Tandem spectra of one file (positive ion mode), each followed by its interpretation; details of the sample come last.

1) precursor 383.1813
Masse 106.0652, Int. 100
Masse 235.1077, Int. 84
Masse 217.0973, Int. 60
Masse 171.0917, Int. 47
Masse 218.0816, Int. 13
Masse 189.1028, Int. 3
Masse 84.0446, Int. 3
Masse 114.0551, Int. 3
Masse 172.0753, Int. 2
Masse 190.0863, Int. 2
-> Tentative formulas, best first: C18H27N2O7+, score 0.83. Assuming C18H27N2O7+: main product ions: 235.1077 C12H15N2O3+, 218.0816 C12H12NO3+, 217.0973 C12H13N2O2+, 171.0917 C11H11N2+, 106.0652 C7H8N+. Retention 0.7 min.

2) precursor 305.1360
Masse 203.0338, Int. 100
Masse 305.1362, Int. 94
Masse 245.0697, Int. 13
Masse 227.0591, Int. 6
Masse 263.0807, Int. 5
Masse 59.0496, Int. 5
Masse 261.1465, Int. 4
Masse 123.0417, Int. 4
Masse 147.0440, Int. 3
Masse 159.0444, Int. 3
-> Ion C15H22NaO5+, likely [M+Na]+ of C15H22O5; structure open. Retention 1.9 min.

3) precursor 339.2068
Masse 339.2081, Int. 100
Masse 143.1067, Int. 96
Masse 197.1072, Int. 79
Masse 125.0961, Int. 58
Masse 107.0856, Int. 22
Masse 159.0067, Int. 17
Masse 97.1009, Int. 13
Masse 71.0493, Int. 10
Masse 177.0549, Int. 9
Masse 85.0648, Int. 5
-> Likely Isochrysotricine, Cn1ccc2c3ccccc3nc-2c1CC1(C)CCC(C(C)(C)O)O1 (C21H26N2O2, [M+H]+). Class: Harmala alkaloids. Retention 2.6 min.
Peaks: 339.2081 C21H27N2O2+ (precursor); 197.1072 C13H13N2+ (*Cc1c2nc3ccccc3c-2ccn1C); 143.1067 C8H15O2+ (*C1(C)CCC(C(C)(C)O)O1); 125.0961 C8H13O+; 107.0856 C8H11+; 97.1009 C7H13+; 85.0648 C5H9O+; 71.0493 C4H7O+
Structure candidates for C21H26N2O2 [M+H]+, most likely first: 0.76 Isochrysotricine, Cn1ccc2c3ccccc3nc-2c1CC1(C)CCC(C(C)(C)O)O1; 0.24 not listed

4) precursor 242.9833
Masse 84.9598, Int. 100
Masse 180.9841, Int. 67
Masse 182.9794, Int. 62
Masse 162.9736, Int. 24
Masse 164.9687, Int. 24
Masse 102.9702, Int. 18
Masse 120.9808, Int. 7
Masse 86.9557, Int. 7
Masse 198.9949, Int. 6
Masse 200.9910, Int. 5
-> Reads as inorganic or metal-containing ion. Retention 0.6 min.

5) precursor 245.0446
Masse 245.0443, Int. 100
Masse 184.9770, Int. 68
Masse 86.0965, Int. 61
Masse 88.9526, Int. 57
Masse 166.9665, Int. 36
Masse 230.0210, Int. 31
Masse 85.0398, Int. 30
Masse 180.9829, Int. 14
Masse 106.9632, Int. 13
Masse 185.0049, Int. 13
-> Reads as inorganic or metal-containing ion. Retention 0.7 min.

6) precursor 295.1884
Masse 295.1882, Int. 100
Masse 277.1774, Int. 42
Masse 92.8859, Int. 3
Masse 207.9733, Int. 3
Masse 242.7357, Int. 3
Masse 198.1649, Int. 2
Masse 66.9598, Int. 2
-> Best ion formula, uncertain: C15H28NaO4+. Retention 2.5 min.
Peaks: 295.1882 C15H28NaO4+ (precursor); 277.1774 C15H26NaO3+ (H2O lost)

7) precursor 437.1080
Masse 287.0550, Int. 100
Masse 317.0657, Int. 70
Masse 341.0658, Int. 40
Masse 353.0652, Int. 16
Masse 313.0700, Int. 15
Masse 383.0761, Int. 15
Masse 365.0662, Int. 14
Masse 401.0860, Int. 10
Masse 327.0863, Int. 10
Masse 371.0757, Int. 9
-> Tentatively Homomangiferin, COc1cc2oc3cc(O)c(O)cc3c(=O)c2c(O)c1C1OC(CO)C(O)C(O)C1O or a related isomer (C20H20O11, [M+H]+). Class: Benzopyrans. Retention 0.8 min.
Peaks: 401.0860 C20H17O9+ (2 H2O lost); 383.0761 C20H15O8+ (3 H2O lost); 371.0757 C19H15O8+ (CH6O3 lost); 365.0662 C20H13O7+ (H8O4 lost); 353.0652 C19H13O7+ (CH8O4 lost); 341.0658 C18H13O7+ (C2H8O4 lost); 327.0863 C18H15O6+; 317.0657 C16H13O7+; 313.0700 C17H13O6+; 287.0550 C15H11O6+
Structure candidates for C20H20O11 [M+H]+, most likely first: 0.20 Irisxanthone, COc1c(O)ccc2c(=O)c3c(O)c(C4OC(CO)C(O)C(O)C4O)c(O)cc3oc12; 0.09 7-O-Methylmangiferin, COc1cc2c(=O)c3c(O)c(C4OC(CO)C(O)C(O)C4O)c(O)cc3oc2cc1O; 0.04 Homomangiferin, COc1cc2oc3cc(O)c(O)cc3c(=O)c2c(O)c1C1OC(CO)C(O)C(O)C1O; 0.67 not listed

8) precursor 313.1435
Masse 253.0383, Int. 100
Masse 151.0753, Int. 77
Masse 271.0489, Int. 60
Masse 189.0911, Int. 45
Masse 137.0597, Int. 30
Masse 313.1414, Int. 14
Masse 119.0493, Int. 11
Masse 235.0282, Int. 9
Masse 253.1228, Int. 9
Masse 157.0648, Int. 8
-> Ion C19H21O4+, likely [M+H]+ of C19H20O4; structure open. Retention 0.9 min.
Peaks: 313.1414 C19H21O4+ (precursor); 253.1228 C17H17O2+ (C2H4O2 lost); 189.0911 C12H13O2+; 157.0648 C11H9O+; 151.0753 C9H11O2+; 137.0597 C8H9O2+; 119.0493 C8H7O+

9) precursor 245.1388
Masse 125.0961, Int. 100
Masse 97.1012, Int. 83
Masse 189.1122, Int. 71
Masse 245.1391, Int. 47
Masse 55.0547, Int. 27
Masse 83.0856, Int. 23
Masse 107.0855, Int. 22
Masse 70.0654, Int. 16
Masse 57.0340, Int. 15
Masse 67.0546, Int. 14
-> Mass differences fit C6H10O5 to 83.0856. Low-mass fragments fit 125.0961 C8H13O+, 107.0855 C8H11+, 97.1012 C7H13+, 83.0856 C6H11+, 70.0654 C4H8N+, 67.0546 C5H7+, 57.0340 C3H5O+, 55.0547 C4H7+. Possible markers: 70.0654 (proline immonium). Retention 1.4 min.

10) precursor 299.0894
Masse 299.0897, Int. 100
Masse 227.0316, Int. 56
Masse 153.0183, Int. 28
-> Best ion formula, uncertain: C15H16NaO5+. Retention 2.2 min.
Peaks: 299.0897 C15H16NaO5+ (precursor); 227.0316 C11H8NaO4+ (C4H8O lost); 153.0183 C7H5O4+

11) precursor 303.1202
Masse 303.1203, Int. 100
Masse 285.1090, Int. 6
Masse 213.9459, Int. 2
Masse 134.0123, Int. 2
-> Ion C15H20NaO5+, likely [M+Na]+ of C15H20O5; structure open. Retention 1.8 min.
Peaks: 303.1203 C15H20NaO5+ (precursor); 285.1090 C15H18NaO4+ (H2O lost)

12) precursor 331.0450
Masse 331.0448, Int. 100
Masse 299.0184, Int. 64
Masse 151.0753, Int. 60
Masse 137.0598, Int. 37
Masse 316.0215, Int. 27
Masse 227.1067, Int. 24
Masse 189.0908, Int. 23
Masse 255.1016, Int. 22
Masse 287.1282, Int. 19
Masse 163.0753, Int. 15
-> Best ion formula, uncertain: C16H11O8+. Retention 1.0 min.

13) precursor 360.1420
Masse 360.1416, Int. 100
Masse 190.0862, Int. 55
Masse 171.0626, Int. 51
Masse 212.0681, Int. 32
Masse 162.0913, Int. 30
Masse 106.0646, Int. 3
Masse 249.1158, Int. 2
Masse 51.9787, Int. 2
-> Tentative formulas, best first: C17H23NNaO6+, score 0.27. Low-mass fragments fit 106.0646 C7H8N+. Retention 1.0 min.

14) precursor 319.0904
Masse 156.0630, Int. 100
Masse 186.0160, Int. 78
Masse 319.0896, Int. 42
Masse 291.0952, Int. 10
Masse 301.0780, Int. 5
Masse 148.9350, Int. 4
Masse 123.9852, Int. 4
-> [M+Na]+ of C13H16N2O6; best candidate, uncertain: COC(=O)C(NC(=O)c1cccc(NC=O)c1O)C(C)O. Class: Benzene and substituted derivatives. Retention 1.3 min.
Peaks: 319.0896 C13H16N2NaO6+ (precursor); 291.0952 C12H16N2NaO5+ (CO lost); 186.0160 C8H5NNaO3+; 156.0630 C5H11NNaO3+
Structure candidates for C13H16N2O6 [M+Na]+, most likely first: 0.59 COC(=O)C(NC(=O)c1cccc(NC=O)c1O)C(C)O; 0.41 not listed

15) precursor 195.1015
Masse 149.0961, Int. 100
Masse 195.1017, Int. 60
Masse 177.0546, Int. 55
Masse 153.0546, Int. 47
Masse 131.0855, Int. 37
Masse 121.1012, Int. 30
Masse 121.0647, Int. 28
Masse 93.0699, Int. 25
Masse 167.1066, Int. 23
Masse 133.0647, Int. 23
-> Ion C11H15O3+, likely [M+H]+ of C11H14O3; structure open. Retention 1.0 min.
Peaks: 195.1017 C11H15O3+ (precursor); 167.1066 C10H15O2+ (CO lost); 153.0546 C8H9O3+ (C3H6 lost); 149.0961 C10H13O+ (CH2O2 lost); 133.0647 C9H9O+ (C2H6O2 lost); 131.0855 C10H11+ (CH2O2 + H2O lost); 121.1012 C9H13+ (C2H2O3 lost); 121.0647 C8H9O+ (C3H6O2 lost); 93.0699 C7H9+

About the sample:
Mass spectrometer: Q Exactive
Preparation in this study: Natural product library plates analysed by LC-MS/MS, Q Exactive, positive ionisation mode.
Sample metadata: method: Q Exactive, positive mode; material: natural product library plate
Dataset: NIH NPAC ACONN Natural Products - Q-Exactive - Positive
Tags: Natural Products
Accession: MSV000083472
